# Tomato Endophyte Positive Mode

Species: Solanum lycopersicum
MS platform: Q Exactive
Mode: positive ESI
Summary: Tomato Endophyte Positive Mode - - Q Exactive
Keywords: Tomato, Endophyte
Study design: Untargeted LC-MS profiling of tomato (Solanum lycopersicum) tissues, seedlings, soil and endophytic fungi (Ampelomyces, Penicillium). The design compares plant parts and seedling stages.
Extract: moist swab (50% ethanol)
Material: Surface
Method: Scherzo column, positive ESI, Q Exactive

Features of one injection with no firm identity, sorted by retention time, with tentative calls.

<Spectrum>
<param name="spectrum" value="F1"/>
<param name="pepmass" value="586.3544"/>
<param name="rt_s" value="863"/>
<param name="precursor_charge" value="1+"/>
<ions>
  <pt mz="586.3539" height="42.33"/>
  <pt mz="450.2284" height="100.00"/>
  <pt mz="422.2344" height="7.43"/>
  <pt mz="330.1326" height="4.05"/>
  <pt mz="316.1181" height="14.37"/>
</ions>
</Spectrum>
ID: Candidate ion formulas, none certain: C37H48NO5+ 0.26. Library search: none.

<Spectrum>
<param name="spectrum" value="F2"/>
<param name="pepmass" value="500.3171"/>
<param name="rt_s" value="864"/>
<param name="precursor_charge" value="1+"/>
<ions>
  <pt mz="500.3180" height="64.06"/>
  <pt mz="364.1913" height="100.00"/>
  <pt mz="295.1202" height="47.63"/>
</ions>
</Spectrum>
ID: Candidate ion formulas, none certain: C33H42NO3+ 0.41. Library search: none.

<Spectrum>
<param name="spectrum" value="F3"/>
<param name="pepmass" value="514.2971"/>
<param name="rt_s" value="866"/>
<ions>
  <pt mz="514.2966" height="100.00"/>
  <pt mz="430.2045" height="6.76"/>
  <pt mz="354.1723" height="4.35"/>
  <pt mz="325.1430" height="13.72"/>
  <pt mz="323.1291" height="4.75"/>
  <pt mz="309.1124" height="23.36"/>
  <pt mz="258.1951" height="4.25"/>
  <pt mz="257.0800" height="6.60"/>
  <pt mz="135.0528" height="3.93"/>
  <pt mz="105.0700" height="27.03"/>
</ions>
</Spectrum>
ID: Low-mass fragments fit 105.0700 C8H9+. Candidate ion formulas, none certain: C33H40NO4+ 0.26. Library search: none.

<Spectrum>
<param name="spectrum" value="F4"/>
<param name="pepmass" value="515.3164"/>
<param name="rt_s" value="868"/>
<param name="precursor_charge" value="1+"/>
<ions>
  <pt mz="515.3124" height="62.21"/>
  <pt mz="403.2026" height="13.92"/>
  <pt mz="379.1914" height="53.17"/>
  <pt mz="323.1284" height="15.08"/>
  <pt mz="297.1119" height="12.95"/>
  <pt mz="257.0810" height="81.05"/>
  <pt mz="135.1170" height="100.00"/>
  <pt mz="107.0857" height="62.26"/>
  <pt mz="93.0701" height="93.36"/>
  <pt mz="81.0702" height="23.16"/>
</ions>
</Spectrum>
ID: Low-mass fragments fit 135.1170 C10H15+, 107.0857 C8H11+, 93.0701 C7H9+, 81.0702 C6H9+. Candidate ion formulas, none certain: C26H47N2O6S+ 0.24. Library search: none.

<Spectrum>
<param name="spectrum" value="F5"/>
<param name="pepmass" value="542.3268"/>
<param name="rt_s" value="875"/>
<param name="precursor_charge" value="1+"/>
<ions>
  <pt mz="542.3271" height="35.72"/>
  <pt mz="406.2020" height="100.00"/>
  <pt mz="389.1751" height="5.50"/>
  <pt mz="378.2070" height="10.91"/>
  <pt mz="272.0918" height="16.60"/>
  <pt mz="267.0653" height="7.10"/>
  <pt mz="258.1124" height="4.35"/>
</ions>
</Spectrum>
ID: Candidate ion formulas, none certain: C35H44NO4+ 0.40. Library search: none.

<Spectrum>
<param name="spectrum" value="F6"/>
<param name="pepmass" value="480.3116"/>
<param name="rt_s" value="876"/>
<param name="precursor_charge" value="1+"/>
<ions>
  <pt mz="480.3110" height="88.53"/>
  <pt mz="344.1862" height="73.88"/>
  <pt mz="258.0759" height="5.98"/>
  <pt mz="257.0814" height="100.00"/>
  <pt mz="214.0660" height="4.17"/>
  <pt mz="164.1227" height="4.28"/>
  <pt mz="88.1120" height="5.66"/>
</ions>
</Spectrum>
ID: Candidate ion formulas, none certain: C30H42NO4+ 0.81. Top candidate: [M+H]+ of C30H41NO4. If C30H42NO4+: main product ions: 344.1862 C20H26NO4+, 258.0759 C14H12NO4+, 257.0814 C15H13O4+, 88.1120 C5H14N+. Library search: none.

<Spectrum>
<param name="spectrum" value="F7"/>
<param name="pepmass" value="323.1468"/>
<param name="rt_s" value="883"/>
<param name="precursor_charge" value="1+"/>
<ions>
  <pt mz="323.1468" height="100.00" ion="C15H24NaO6+ (precursor)"/>
  <pt mz="290.1830" height="4.48"/>
  <pt mz="275.8867" height="5.76"/>
  <pt mz="265.1050" height="20.20" ion="C12H18NaO5+ loss of C3H6O"/>
  <pt mz="235.1322" height="6.48"/>
  <pt mz="221.1135" height="5.30"/>
  <pt mz="209.0801" height="5.04"/>
  <pt mz="177.9823" height="4.32"/>
</ions>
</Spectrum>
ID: Tentative composition C15H24NaO6+.

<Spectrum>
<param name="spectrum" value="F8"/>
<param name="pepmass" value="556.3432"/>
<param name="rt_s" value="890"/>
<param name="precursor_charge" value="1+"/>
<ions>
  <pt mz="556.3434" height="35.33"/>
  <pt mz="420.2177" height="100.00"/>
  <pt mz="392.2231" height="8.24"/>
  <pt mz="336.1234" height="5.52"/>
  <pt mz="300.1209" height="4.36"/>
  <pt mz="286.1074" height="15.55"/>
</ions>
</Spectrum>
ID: Candidate ion formulas, none certain: C36H46NO4+ 0.39. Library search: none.

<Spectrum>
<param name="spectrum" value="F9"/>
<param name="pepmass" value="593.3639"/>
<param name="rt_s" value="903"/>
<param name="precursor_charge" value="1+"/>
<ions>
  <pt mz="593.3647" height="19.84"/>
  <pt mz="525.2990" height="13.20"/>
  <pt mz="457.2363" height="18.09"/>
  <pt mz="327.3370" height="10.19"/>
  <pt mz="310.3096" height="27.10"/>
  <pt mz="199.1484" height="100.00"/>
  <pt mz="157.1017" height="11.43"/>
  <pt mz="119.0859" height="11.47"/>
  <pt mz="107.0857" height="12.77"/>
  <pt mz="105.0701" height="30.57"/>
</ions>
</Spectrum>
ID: Low-mass fragments fit 157.1017 C12H13+, 119.0859 C9H11+, 107.0857 C8H11+, 105.0701 C8H9+. Candidate ion formulas, none certain: C36H50KN4O+ 0.30. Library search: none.

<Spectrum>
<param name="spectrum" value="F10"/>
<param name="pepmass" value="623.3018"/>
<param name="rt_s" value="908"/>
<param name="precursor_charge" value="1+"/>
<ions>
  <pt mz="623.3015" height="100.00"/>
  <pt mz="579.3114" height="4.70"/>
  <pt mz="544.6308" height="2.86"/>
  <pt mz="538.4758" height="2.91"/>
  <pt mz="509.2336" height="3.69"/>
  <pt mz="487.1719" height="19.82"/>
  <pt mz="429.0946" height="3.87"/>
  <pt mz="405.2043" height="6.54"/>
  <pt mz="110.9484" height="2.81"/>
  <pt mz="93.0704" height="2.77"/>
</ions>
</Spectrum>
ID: Mass differences fit CO2 to 579.3114. Low-mass fragments fit 93.0704 C7H9+. Formula: undetermined. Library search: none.

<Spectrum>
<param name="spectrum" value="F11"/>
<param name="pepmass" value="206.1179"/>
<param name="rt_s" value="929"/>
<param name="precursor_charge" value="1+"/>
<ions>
  <pt mz="206.1176" height="100.00" ion="C12H16NO2+ (precursor)"/>
  <pt mz="148.0870" height="9.66"/>
  <pt mz="147.0805" height="7.50" ion="C10H11O+ loss of C2H5NO"/>
  <pt mz="147.0441" height="12.83" ion="C9H7O2+ loss of C3H9N"/>
  <pt mz="133.9747" height="11.76"/>
  <pt mz="124.0872" height="9.75"/>
  <pt mz="123.9647" height="13.33"/>
  <pt mz="119.0493" height="58.69" ion="C8H7O+ loss of C4H9NO"/>
  <pt mz="115.9642" height="25.81"/>
  <pt mz="91.0543" height="35.21" ion="C7H7+ loss of C5H9NO2"/>
</ions>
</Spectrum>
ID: Tentative composition C12H16NO2+.

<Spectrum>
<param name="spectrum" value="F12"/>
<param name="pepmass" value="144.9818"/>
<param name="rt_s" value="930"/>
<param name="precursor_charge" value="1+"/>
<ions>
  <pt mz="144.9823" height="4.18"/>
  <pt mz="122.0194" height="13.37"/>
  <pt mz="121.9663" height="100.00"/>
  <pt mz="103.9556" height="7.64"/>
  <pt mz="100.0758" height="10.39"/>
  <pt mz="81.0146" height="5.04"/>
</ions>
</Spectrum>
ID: Reads as inorganic or metal-containing ion.

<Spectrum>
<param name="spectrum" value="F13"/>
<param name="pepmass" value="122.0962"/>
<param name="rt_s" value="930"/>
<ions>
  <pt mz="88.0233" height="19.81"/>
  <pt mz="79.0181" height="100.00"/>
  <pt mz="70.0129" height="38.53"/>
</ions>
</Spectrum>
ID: Tentative composition C8H12N+. A better scan would help confirm this. Much of the strong signal is not assigned to this ion.

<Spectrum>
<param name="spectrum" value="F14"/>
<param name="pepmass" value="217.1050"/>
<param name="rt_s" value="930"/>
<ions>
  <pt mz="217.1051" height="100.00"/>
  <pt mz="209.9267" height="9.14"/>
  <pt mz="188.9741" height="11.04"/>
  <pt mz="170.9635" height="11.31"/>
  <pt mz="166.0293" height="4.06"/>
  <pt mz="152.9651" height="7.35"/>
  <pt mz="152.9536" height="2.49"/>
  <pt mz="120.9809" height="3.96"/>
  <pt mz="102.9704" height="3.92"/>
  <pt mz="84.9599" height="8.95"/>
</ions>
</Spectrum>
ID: Formula: undetermined. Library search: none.

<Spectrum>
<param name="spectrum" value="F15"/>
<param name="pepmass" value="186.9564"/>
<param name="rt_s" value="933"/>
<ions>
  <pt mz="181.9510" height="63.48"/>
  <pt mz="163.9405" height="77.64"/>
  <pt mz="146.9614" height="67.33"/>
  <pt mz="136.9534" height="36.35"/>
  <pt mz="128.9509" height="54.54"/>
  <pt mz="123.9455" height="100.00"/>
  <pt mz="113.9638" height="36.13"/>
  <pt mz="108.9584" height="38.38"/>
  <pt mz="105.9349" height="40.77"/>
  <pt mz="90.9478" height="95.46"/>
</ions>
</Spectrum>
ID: Reads as inorganic or metal-containing ion.

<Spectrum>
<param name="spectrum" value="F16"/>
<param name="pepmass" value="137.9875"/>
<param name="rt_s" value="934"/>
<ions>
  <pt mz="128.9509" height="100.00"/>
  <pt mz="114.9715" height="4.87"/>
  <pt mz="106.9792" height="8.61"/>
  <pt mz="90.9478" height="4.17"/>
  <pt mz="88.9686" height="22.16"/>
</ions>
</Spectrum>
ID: Reads as inorganic or metal-containing ion.

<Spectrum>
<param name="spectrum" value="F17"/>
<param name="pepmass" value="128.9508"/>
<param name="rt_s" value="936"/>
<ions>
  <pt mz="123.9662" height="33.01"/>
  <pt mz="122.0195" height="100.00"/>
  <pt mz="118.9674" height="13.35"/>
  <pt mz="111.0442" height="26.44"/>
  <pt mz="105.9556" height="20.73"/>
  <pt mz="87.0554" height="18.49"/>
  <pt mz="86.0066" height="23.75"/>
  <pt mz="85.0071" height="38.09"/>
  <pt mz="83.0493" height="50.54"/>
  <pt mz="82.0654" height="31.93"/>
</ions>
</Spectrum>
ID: Formula: undetermined. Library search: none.

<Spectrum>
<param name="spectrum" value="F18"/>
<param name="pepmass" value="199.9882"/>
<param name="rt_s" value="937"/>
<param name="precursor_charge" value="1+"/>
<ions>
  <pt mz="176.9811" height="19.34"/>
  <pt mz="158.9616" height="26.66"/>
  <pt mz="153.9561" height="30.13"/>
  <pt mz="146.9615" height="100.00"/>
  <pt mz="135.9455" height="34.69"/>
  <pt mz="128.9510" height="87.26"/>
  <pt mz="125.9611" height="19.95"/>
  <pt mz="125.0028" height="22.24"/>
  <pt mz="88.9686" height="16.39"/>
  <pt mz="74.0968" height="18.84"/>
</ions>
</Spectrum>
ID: Reads as inorganic or metal-containing ion.

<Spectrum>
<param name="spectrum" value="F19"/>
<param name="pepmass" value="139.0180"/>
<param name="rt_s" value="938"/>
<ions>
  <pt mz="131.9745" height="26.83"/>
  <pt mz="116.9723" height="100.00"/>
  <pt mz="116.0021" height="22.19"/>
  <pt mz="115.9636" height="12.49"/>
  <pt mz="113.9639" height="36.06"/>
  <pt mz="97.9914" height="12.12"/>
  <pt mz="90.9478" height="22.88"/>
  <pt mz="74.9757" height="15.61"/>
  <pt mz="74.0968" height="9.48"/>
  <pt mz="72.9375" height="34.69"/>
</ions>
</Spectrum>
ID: Reads as inorganic or metal-containing ion.

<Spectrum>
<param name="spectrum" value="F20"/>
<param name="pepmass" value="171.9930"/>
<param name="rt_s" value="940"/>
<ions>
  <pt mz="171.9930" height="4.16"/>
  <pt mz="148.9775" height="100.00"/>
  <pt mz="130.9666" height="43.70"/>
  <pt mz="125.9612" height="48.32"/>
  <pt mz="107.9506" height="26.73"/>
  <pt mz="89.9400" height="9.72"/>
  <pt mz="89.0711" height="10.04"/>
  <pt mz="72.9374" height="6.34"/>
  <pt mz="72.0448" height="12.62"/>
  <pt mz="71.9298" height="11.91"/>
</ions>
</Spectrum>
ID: Probably not a sample metabolite as such: iron adduct ion, FeC4H8N2O2+.

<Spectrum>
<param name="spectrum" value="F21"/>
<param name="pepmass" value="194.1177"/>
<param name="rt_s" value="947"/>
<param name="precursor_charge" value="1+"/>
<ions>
  <pt mz="194.1178" height="100.00" ion="C11H16NO2+ (precursor)"/>
  <pt mz="170.9737" height="22.01"/>
  <pt mz="149.0598" height="5.49" ion="C9H9O2+ loss of C2H7N"/>
  <pt mz="142.9784" height="11.31"/>
  <pt mz="141.9705" height="14.36"/>
  <pt mz="135.0442" height="94.38" ion="C8H7O2+ loss of C3H9N"/>
  <pt mz="118.9546" height="7.69"/>
  <pt mz="107.0493" height="13.61" ion="C7H7O+ loss of C4H9NO"/>
  <pt mz="82.9335" height="8.44"/>
</ions>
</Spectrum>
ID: The ion is C11H16NO2+. A better scan would help confirm this.

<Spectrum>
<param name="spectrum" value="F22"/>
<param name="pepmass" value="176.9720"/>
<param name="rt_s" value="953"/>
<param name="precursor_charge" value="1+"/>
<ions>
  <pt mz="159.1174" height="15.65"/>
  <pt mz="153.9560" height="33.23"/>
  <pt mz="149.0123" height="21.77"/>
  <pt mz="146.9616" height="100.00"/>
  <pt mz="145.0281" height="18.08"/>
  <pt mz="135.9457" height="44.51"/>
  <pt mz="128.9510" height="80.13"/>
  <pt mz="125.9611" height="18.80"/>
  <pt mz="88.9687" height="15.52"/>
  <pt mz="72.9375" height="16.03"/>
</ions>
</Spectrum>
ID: Reads as inorganic or metal-containing ion.

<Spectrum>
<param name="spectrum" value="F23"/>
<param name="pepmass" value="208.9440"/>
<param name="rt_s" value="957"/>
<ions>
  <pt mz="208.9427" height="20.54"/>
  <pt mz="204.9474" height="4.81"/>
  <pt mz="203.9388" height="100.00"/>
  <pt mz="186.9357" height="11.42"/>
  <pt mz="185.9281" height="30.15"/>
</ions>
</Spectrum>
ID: Reads as inorganic or metal-containing ion.

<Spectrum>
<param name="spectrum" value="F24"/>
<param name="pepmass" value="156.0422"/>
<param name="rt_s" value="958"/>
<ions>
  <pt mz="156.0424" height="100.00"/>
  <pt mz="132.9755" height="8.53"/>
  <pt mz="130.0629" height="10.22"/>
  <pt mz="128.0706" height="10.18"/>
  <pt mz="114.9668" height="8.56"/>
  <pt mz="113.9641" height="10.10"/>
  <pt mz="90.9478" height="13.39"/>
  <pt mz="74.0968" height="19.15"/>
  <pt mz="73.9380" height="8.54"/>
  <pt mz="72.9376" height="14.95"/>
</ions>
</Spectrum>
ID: Formula: undetermined. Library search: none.

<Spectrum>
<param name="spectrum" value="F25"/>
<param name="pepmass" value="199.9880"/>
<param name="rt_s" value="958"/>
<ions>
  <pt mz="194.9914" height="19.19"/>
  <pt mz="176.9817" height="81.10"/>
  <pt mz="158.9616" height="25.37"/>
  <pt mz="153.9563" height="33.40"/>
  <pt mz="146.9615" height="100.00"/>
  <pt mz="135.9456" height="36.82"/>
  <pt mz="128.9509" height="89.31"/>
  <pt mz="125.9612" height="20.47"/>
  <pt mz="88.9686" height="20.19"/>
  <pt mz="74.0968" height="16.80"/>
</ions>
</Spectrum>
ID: Reads as inorganic or metal-containing ion.

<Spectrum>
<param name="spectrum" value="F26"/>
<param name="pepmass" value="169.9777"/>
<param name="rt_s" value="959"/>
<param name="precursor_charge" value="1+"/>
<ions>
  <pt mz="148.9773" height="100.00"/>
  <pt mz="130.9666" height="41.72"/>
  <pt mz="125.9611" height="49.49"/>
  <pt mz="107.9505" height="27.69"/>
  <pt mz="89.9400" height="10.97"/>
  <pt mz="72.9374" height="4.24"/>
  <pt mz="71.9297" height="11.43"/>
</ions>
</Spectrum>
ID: Reads as inorganic or metal-containing ion.

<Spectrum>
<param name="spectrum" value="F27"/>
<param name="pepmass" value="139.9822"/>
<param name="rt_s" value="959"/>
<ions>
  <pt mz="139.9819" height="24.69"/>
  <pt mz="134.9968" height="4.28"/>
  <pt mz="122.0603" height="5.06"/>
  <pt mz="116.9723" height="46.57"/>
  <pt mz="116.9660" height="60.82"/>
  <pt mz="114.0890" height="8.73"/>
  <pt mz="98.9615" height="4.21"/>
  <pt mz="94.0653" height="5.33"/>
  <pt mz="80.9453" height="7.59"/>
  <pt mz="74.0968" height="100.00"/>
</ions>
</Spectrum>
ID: Reads as inorganic or metal-containing ion.
